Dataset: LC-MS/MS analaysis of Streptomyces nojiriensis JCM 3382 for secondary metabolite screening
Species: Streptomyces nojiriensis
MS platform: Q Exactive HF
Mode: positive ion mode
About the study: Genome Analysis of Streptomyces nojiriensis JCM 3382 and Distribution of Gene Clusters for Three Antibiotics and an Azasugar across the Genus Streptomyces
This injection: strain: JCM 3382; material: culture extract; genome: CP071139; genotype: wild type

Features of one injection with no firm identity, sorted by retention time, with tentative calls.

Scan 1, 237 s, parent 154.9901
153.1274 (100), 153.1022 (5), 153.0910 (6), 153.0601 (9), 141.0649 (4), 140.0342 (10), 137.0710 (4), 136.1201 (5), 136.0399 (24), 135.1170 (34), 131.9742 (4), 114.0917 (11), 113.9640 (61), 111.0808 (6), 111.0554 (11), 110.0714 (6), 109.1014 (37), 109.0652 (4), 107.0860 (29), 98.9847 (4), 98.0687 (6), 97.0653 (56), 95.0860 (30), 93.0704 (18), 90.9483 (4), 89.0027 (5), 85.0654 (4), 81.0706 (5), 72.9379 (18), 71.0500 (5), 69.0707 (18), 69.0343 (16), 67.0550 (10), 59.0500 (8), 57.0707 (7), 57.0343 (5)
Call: Formula: undetermined. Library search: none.

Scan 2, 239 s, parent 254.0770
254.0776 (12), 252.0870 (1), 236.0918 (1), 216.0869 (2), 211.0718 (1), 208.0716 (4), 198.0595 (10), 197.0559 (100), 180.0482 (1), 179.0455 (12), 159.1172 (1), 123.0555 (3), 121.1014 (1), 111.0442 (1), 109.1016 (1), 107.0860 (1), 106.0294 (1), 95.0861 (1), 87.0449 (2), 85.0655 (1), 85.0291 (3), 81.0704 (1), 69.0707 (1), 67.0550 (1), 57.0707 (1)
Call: C10H12N3O5+; most likely C10H11N3O5 as [M+H]+. No structure assigned. Confidence 0.87.
Assigned peaks: 179.0455: C8H7N2O3+ (loss of C2H5NO2); 197.0559: C8H9N2O4+ (loss of C2H3NO); 254.0776: C10H12N3O5+ (precursor)
Candidates for C10H11N3O5 [M+H]+, with the chance of each: O=C(O)CNC(=O)c1c(O)nc2n(c1=O)CCC2 (in silico), p=0.15; O=C(O)CNC(=O)c1c(O)c2c([nH]c1=O)CNC2, p=0.03; other, p=0.82

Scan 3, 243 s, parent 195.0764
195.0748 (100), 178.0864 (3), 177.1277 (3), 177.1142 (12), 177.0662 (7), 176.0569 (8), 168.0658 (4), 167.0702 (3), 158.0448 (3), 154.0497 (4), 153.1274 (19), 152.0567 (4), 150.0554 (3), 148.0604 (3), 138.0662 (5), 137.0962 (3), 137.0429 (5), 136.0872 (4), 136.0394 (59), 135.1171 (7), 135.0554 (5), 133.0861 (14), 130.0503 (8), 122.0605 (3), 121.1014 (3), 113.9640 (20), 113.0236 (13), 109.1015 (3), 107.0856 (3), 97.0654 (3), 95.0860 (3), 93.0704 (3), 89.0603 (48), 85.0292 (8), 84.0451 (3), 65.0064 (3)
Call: Precursor loses H2O to 177.0662. Low-mass fragments fit 168.0658 C8H10NO3+, 138.0662 C6H8N3O+, 136.0394 C7H6NO2+, 135.0554 C7H7N2O+, 133.0861 C6H13O3+, 130.0503 C5H8NO3+, 122.0605 C7H8NO+, 113.0236 C5H5O3+, 95.0860 C7H11+, 89.0603 C4H9O2+. Formula: undetermined. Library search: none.

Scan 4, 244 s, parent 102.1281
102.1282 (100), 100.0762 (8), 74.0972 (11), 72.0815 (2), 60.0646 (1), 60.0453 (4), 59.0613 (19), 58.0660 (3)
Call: Precursor loses C2H4 to 74.0972. Formula: undetermined. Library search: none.

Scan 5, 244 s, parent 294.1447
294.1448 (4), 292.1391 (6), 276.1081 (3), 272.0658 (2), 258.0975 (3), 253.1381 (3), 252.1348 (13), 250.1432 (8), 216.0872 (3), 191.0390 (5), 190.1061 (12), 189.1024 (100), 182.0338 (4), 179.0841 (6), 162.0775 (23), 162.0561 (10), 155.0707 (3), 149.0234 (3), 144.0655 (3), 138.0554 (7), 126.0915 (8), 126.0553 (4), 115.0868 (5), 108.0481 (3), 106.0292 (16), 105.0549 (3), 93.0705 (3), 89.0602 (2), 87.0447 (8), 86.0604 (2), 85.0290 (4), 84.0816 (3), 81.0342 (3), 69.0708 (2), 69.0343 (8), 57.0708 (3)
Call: C14H20N3O4+; most likely C14H19N3O4 as [M+H]+. No structure assigned. Confidence 0.82.
Assigned peaks: 69.0343: C4H5O+; 85.0290: C4H5O2+; 87.0447: C4H7O2+; 106.0292: C6H4NO+; 115.0868: C5H11N2O+; 126.0915: C7H12NO+; 138.0554: C7H8NO2+; 162.0561: C9H8NO2+; 162.0775: C6H12NO4+; 189.1024: C11H13N2O+; 252.1348: C12H18N3O3+ (loss of C2H2O); 294.1448: C14H20N3O4+ (precursor)
Candidates for C14H19N3O4 [M+H]+, with the chance of each: CC(=O)NC(CCCCNC(=O)c1cccnc1)C(=O)O (in silico), p=0.11; other, p=0.89

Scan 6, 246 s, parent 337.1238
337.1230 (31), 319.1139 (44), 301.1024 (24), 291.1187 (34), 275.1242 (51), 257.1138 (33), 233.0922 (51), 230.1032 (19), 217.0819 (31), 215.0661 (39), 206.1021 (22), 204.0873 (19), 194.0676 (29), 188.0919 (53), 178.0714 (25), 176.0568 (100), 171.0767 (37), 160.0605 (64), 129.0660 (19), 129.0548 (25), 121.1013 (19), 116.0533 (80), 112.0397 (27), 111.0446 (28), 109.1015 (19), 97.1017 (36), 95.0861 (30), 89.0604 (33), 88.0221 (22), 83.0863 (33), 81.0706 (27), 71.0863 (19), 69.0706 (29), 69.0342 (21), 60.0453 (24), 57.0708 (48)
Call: C12H21N2O9+; most likely C12H20N2O9 as [M+H]+. No structure assigned. This scan alone may not settle the call. Confidence 0.74.
Assigned peaks: 57.0708: C4H9+; 60.0453: C2H6NO+; 69.0342: C4H5O+; 69.0706: C5H9+; 71.0863: C5H11+; 81.0706: C6H9+; 83.0863: C6H11+; 89.0604: C4H9O2+; 95.0861: C7H11+; 97.1017: C7H13+; 109.1015: C8H13+; 111.0446: C6H7O2+; 112.0397: C5H6NO2+; 121.1013: C9H13+; 129.0548: C6H9O3+; 129.0660: C5H9N2O2+; 160.0605: C6H10NO4+; 171.0767: C7H11N2O3+; 176.0568: C6H10NO5+; 178.0714: C6H12NO5+; 188.0919: C8H14NO4+; 204.0873: C8H14NO5+; 206.1021: C8H16NO5+; 215.0661: C8H11N2O5+; 217.0819: C8H13N2O5+; 230.1032: C10H16NO5+; 257.1138: C11H17N2O5+ (loss of CH4O4); 275.1242: C11H19N2O6+ (loss of CH2O3); 291.1187: C11H19N2O7+ (loss of CH2O2); 319.1139: C12H19N2O8+ (loss of H2O); 337.1230: C12H21N2O9+ (precursor)

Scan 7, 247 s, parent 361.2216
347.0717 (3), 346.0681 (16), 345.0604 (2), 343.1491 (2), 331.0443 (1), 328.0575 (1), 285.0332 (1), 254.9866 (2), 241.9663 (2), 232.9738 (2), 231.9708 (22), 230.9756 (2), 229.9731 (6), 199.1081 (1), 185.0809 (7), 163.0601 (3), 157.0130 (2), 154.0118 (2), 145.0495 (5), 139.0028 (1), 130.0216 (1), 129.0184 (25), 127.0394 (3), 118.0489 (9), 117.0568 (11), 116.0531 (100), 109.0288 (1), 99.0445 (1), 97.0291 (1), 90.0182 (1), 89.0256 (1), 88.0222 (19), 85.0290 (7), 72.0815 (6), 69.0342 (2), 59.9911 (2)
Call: Best ion formula, uncertain: C18H33O7+. Much of the strong signal is not assigned to this ion.

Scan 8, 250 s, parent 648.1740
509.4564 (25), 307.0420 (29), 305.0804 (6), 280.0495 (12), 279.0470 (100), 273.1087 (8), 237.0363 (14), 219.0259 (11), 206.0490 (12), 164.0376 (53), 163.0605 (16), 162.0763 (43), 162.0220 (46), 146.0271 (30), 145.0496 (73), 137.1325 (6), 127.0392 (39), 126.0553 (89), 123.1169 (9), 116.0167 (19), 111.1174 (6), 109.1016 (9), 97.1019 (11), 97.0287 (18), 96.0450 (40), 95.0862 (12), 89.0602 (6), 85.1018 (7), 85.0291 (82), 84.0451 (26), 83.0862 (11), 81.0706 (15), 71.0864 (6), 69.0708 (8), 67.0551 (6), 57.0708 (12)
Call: Low-mass fragments fit 163.0605 C6H11O5+, 137.1325 C10H17+, 127.0392 C6H7O3+, 126.0553 C6H8NO2+, 123.1169 C9H15+, 111.1174 C8H15+, 109.1016 C8H13+, 97.1019 C7H13+, 97.0287 C5H5O2+, 96.0450 C5H6NO+, 95.0862 C7H11+, 89.0602 C4H9O2+, 85.1018 C6H13+, 85.0291 C4H5O2+, 84.0451 C4H6NO+, 83.0862 C6H11+, 81.0706 C6H9+. Formula: undetermined. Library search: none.
